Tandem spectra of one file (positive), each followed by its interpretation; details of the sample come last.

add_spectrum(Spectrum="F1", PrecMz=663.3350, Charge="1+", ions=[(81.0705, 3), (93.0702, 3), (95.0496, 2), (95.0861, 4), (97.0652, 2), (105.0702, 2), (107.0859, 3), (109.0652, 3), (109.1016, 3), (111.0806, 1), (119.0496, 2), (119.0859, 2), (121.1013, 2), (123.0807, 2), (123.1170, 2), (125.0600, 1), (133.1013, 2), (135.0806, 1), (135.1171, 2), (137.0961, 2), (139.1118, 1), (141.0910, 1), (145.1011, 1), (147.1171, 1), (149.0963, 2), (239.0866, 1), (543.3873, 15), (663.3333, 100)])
Ranked ion formulas (unconfirmed): C27H55N2O14S+ 0.23. By mass alone: 109.1016 C8H13+, 107.0859 C8H11+, 95.0861 C7H11+. Observed at 630 s.

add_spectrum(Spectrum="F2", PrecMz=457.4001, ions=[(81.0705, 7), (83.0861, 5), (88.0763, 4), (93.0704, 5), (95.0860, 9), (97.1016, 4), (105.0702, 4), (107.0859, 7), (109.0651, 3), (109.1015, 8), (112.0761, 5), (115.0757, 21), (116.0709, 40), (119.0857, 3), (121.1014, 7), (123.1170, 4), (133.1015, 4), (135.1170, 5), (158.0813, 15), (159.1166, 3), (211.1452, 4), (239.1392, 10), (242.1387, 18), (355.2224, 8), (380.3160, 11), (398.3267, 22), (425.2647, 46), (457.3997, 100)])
Ion formula probably C26H53N2O4+. This scan alone may not settle the call. Estimated probability 0.87. Observed at 622 s.

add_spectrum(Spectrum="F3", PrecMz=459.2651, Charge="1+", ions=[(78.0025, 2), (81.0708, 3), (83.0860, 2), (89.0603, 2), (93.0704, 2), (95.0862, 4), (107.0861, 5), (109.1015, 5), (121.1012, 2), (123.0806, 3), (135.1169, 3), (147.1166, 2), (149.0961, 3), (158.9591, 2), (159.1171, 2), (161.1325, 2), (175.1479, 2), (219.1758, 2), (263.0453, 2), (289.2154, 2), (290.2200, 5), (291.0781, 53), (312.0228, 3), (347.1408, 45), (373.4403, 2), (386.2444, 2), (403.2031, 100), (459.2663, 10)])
Ion formula probably C27H40O4P+. Estimated probability 0.54. Observed at 678 s.

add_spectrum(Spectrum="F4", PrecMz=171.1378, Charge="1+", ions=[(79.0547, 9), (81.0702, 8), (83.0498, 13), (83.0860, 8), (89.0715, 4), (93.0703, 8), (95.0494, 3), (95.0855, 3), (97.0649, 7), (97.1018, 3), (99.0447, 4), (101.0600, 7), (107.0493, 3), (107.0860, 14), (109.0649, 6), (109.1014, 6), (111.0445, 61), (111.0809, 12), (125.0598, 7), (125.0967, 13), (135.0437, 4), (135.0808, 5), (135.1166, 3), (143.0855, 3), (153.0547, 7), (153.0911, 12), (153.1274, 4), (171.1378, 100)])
Peaks explained: 125.0967 C8H13O+, 111.0809 C7H11O+, 107.0860 C8H11+, 83.0498 C5H7O+. Ion C10H19O2+, likely [M+H]+ of C10H18O2; structure open. Estimated probability 0.93. Observed at 667 s.

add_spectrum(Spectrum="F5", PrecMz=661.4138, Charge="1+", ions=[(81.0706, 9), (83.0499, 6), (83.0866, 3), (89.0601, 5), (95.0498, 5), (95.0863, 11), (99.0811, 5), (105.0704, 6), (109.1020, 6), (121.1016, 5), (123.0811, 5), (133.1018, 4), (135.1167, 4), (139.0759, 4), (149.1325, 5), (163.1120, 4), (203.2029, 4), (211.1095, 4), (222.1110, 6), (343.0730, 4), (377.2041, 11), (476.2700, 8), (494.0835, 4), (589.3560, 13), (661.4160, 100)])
Ion C33H58N4NaO8+, likely [M+Na]+ of C33H58N4O8; structure open. This scan alone may not settle the call. Estimated probability 0.81. Observed at 658 s.
Candidates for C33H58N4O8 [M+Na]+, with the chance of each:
  Sporidesmolide-I, CC(C)CC1N=C(O)C(C(C)C)N=C(O)C(C(C)C)OC(=O)C(CC(C)C)N(C)C(=O)C(C(C)C)N=C(O)C(C(C)C)OC1=O, p=0.13
  CC(C)CC1NC(=O)C(C(C)C)NC(=O)CC(C)COC(=O)C(CC(C)C)N(C)C(=O)C(C(C)C)NC(=O)C(C(C)C)OC1=O, p=0.11
  none of these, p=0.76

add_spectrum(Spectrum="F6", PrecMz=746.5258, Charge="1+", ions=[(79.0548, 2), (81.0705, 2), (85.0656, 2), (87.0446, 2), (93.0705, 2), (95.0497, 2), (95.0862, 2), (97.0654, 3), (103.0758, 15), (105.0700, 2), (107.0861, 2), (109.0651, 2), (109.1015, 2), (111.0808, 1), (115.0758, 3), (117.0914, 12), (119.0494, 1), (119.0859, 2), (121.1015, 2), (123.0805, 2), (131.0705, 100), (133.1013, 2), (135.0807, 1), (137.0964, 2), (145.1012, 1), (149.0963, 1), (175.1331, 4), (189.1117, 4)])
Ion C36H76NO14+, likely [M+NH4]+ of C36H72O14; structure open. Estimated probability 0.72. Observed at 590 s.
Candidates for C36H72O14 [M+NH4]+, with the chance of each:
  CC(O)COC(C)COC(C)COC(C)COC(C)COC(C)COC(C)COC(C)COC(C)COC(C)COC(C)COC(C)C(=O)O (in silico), p=0.10
  CC(O)COC(C)COC(C)COC(C)COC(C)COC(C)COC(C)COC(C)COC(C)COC(C)COC(C)COCCC(=O)O, p=0.05
  none of these, p=0.85

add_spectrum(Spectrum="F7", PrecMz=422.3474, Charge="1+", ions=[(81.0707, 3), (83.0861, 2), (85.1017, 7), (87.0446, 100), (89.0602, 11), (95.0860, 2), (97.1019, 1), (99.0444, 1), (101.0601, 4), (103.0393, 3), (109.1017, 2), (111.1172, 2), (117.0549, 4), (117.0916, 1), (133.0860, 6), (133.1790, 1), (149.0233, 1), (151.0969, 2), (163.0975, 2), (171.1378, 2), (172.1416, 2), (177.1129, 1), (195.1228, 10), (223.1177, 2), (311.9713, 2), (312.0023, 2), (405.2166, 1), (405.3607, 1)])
Ion C22H48NO6+, likely [M+NH4]+ of C22H44O6; structure open. Estimated probability 0.84. Observed at 670 s.
Candidates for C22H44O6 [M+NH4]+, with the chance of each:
  2-[2-[2-(2-dodecoxyethoxy)ethoxy]ethoxy]ethyl acetate, CCCCCCCCCCCCOCCOCCOCCOCCOC(C)=O, p=0.23
  methyl 3-[2-[2-(2-dodecoxyethoxy)ethoxy]ethoxy]propanoate, CCCCCCCCCCCCOCCOCCOCCOCCC(=O)OC, p=0.14
  none of these, p=0.63

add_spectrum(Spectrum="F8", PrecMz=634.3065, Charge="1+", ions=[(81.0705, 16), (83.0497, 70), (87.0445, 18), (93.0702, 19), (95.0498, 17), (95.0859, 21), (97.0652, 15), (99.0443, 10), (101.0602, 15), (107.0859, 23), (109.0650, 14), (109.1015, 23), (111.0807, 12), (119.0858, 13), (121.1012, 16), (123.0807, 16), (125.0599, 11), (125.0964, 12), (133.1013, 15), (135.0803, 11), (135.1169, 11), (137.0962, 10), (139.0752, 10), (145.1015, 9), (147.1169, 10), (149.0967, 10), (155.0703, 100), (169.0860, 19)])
Peaks explained: 155.0703 C8H11O3+, 107.0859 C8H11+, 83.0497 C5H7O+. Ion formula probably C29H48NO14+. Estimated probability 0.63. Observed at 611 s.

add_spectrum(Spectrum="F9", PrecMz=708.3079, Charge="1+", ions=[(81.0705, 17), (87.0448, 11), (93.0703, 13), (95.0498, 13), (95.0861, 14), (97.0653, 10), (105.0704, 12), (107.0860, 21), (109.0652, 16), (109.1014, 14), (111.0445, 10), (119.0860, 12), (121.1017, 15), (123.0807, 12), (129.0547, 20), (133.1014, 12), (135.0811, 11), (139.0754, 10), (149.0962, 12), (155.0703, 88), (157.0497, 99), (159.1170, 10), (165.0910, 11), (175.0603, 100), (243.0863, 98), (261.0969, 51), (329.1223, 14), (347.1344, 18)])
Ranked ion formulas (unconfirmed): C31H50NO17+ 0.66. Top candidate: [M+NH4]+ of C31H46O17. By mass alone: 155.0703 C8H11O3+, 129.0547 C6H9O3+, 107.0860 C8H11+. Observed at 582 s.

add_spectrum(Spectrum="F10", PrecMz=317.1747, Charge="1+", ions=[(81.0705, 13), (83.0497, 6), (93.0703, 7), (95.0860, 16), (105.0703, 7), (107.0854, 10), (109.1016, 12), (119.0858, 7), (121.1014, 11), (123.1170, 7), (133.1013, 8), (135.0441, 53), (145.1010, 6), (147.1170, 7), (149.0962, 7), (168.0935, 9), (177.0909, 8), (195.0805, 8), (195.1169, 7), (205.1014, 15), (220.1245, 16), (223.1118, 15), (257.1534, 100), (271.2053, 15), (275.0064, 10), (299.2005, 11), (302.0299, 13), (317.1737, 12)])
Ion C19H25O4+, likely [M+H]+ of C19H24O4; structure open. Estimated probability 0.84. Observed at 618 s.

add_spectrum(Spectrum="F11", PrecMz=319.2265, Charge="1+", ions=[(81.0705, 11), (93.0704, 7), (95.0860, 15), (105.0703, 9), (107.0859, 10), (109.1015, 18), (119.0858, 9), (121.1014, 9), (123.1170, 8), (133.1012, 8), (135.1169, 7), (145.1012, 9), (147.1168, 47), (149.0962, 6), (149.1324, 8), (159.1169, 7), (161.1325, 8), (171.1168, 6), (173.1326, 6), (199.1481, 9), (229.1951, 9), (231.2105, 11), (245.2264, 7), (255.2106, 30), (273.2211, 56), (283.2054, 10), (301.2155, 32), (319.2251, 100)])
Precursor loses 2 H2O to 283.2054, CH2O2 to 273.2211, CH2O2 + H2O to 255.2106, C2H2O3 to 245.2264. By mass alone: 147.1168 C11H15+, 109.1015 C8H13+, 95.0860 C7H11+. Observed at 611 s.

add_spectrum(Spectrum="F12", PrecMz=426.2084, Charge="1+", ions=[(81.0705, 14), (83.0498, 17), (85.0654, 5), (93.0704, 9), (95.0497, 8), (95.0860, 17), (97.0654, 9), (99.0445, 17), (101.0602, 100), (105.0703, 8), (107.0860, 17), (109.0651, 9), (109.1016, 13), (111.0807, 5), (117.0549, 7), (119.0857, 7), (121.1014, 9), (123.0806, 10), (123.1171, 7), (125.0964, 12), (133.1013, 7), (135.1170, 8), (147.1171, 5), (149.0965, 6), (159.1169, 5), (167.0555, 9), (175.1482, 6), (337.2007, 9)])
By mass alone: 107.0860 C8H11+, 101.0602 C5H9O2+, 99.0445 C5H7O2+. Observed at 604 s.

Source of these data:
Source given for the study: Lingulodinium
Mass spectrometer: Q Exactive
Method: positive mode
Material: sea spray aerosol (PPL extracted)
Setting: coastal pier, red tide bloom
Dataset: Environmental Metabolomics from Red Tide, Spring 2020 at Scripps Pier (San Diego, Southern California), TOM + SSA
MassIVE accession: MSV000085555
